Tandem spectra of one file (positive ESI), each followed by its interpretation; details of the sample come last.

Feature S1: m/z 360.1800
163.076|1000 [C10H11O2+]
105.034|238 [C7H5O+]
343.154|137 [C20H23O5+ loss of NH3]
360.180|25 [C20H26NO5+ precursor]
[M+NH4]+ of C20H22O5; a weak lead is Di(propylene glycol) dibenzoate, CC(COCC(C)OC(=O)c1ccccc1)OC(=O)c1ccccc1 or something close to it. (p = 0.58). RT 1.0 min.
Chance of each structure for C20H22O5 [M+NH4]+: Di(propylene glycol) dibenzoate, CC(COCC(C)OC(=O)c1ccccc1)OC(=O)c1ccccc1 40%; 3-(3-benzoyloxypropoxy)propyl benzoate, O=C(OCCCOCCCOC(=O)c1ccccc1)c1ccccc1 8%; 2-(2-benzoyloxypropoxy)propyl benzoate, CC(COC(=O)c1ccccc1)OCC(C)OC(=O)c1ccccc1 4%; 2-(1-benzoyloxypropan-2-yloxy)propyl benzoate, CC(COC(=O)c1ccccc1)OC(C)COC(=O)c1ccccc1 3%; none of these 45%

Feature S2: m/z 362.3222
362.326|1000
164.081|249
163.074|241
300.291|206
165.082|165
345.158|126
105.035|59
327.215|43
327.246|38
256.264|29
Tentative composition C20H44NO4+. RT 1.0 min.

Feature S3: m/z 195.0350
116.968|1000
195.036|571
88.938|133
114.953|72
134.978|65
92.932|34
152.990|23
Likely inorganic or metal-containing ion. (p = 0.80). RT 1.2 min.

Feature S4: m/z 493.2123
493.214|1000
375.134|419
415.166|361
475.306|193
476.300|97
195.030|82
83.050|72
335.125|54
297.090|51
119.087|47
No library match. No formula scored well. Mass differences fit C6H6 to 415.166. Fragments with one fitting formula: 83.050 C5H7O+. RT 1.2 min.

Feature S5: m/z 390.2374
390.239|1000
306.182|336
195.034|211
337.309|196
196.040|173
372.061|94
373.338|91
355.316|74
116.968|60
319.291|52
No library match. No formula scored well. RT 1.2 min.

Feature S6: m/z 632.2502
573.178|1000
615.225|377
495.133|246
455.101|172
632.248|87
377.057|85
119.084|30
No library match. Formula candidates: C28H42NO15+ 0.66; C32H42NO10S+ 0.20. The first would be C28H38O15 as [M+NH4]+. Under C28H42NO15+: fragment formulas: 615.225 C28H39O15+, 573.178 C25H33O15+, 495.133 C19H27O15+, 455.101 C16H23O15+, 377.057 C10H17O15+. Mass differences fit NH3 to 615.225, C3H9N to 573.178. RT 1.3 min.

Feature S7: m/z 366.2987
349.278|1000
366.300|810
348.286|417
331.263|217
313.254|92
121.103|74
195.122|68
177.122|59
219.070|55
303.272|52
Ion formula C22H40NO3+; adduct and structure open. RT 1.3 min.

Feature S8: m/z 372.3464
372.349|1000 [C22H46NO3+ precursor]
354.338|804 [C22H44NO2+ loss of H2O]
355.110|452
336.326|403 [C22H42NO+ loss of 2 H2O]
319.300|379 [C22H39O+ loss of 2 H2O + NH3]
337.312|343 [C22H41O2+ loss of H2O + NH3]
355.322|206 [C22H43O3+ loss of NH3]
309.318|107
81.071|103 [C6H9+]
355.210|89
Tentative composition C22H46NO3+. A better scan would help confirm this. (p = 0.74). RT 1.4 min.

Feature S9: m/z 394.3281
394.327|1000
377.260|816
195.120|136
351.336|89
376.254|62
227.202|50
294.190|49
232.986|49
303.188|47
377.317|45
Tentative composition C22H45NNaO3+. Another ion of the same compound would help confirm this. RT 1.4 min.

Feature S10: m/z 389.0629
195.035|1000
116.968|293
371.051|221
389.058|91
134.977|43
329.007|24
Possibly a dimer of the ion at 195.035. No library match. No formula scored well. RT 1.5 min.

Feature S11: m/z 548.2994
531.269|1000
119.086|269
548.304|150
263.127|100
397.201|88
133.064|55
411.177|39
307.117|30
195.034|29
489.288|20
Ion C33H42NO6+, likely [M+NH4]+ of C33H38O6; structure open. RT 2.2 min.

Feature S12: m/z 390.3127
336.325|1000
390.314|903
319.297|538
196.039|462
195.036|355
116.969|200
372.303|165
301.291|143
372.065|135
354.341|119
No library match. No formula scored well. Mass differences fit H2O to 372.303. RT 2.5 min.

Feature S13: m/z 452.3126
452.311|1000 [C22H47NO6P+ precursor]
280.299|304 [C19H38N+]
298.309|173 [C19H40NO+]
434.305|141 [C22H45NO5P+ loss of H2O]
239.149|56
434.289|45
378.273|25
133.083|24
195.032|20
435.370|12
A weak lead: LPE O-17:1, C22H46NO6P, [M+H]+. (p = 0.61). RT 2.5 min.

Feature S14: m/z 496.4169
496.418|1000 [C26H58NO7+ precursor]
283.175|566 [C12H27O7+]
479.398|272
133.086|136
89.061|107
177.114|67
184.073|52
239.153|35
479.372|35
341.305|31
Ion C26H58NO7+, likely [M+NH4]+ of C26H54O7; structure open. A better scan would help confirm this. (p = 0.70). RT 2.5 min.
Chance of each structure for C26H54O7 [M+NH4]+: 3,6,9,12,15,18-Hexaoxadotriacontan-1-ol, CCCCCCCCCCCCCCOCCOCCOCCOCCOCCOCCO 31%; none of these 69%

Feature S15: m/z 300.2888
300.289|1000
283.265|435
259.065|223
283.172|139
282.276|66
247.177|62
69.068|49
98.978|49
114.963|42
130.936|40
Ion formula C18H38NO2+; adduct and structure open. A better scan would help confirm this. RT 2.5 min.

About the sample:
Organism or sample type: Mus musculus
Material: Sciatic Nerve
Genotype: db/m control
Health: control
Method: positive ion mode
Study: Metabolomics Workbench ST000667 - GNPS - Diabetic Microvascular Plasma/Tissue Comparison
